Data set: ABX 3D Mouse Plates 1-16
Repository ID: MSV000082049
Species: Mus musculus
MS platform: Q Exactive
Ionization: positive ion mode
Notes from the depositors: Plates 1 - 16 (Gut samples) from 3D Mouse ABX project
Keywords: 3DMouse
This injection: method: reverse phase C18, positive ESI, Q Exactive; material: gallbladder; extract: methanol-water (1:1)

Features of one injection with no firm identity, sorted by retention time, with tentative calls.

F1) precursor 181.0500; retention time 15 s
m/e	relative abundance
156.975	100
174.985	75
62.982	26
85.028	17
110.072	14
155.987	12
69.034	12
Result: Fragments with one fitting formula: 85.028 C4H5O2+, 69.034 C4H5O+. No formula scored well. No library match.

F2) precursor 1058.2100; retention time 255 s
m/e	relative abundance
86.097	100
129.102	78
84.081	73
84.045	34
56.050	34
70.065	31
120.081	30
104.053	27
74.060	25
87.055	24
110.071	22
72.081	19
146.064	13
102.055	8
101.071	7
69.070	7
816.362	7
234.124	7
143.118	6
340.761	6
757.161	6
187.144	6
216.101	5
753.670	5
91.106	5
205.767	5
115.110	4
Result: Fragments with one fitting formula: 143.118 C7H15N2O+, 129.102 C6H13N2O+, 120.081 C8H10N+, 110.071 C5H8N3+, 102.055 C4H8NO2+, 101.071 C4H9N2O+, 87.055 C3H7N2O+, 86.097 C5H12N+, 84.081 C5H10N+, 84.045 C4H6NO+, 74.060 C3H8NO+, 72.081 C4H10N+, 70.065 C4H8N+, 69.070 C5H9+, 56.050 C3H6N+. Possible markers: 120.081 (phenylalanine immonium), 110.071 (histidine immonium), 86.097 (leucine or isoleucine immonium). No formula scored well. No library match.

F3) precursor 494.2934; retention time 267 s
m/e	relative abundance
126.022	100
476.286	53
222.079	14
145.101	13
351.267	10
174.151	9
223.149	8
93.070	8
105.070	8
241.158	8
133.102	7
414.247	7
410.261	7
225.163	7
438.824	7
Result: C27H44NO5S+; most likely C27H47NO7S as [M+H-2H2O]+. No structure assigned. Likely class: Steroids and steroid derivatives. Confidence 0.82.
Ranked candidates: CC(CCCC(=O)NCCS(=O)(=O)O)C1CCC2C3C(O)CC4CC(O)CCC4(C)C3CC(O)C12C as [M+H-2H2O]+ (in silico): 15%; CC(C1CC1C(=O)NCCS(=O)(=O)O)C1CCC2C3C(O)CC4CC(O)CCC4(C)C3CCC12C as [M+H-H2O]+: 13%; other: 72%
Annotated peaks: 93.070 C7H9+; 105.070 C8H9+; 126.022 C2H8NO3S+; 133.102 C10H13+; 145.101 C11H13+; 222.079 C8H16NO4S+; 223.149 C17H19+; 225.163 C17H21+; 241.158 C17H21O+; 414.247 C25H36NO2S+ (C2H8O3 lost)

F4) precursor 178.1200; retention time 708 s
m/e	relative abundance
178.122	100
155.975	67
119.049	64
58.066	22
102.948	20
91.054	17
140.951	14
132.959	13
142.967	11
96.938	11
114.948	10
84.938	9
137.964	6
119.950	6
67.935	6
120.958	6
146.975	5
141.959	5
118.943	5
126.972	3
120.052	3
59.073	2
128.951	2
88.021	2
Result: C11H16NO+; most likely C11H15NO as [M+H]+. No structure assigned.

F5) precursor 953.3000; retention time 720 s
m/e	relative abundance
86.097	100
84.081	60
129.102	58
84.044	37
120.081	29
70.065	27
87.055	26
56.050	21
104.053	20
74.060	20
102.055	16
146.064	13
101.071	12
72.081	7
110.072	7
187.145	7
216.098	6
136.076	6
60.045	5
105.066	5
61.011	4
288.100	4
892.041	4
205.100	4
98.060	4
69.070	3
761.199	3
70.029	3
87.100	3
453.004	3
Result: Fragments with one fitting formula: 136.076 C8H10NO+, 129.102 C6H13N2O+, 120.081 C8H10N+, 110.072 C5H8N3+, 102.055 C4H8NO2+, 101.071 C4H9N2O+, 87.055 C3H7N2O+, 86.097 C5H12N+, 84.081 C5H10N+, 84.044 C4H6NO+, 74.060 C3H8NO+, 72.081 C4H10N+, 70.065 C4H8N+, 60.045 C2H6NO+, 56.050 C3H6N+. Possible markers: 120.081 (phenylalanine immonium), 86.097 (leucine or isoleucine immonium), 84.081 (lysine or pipecolate immonium). No formula scored well. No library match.
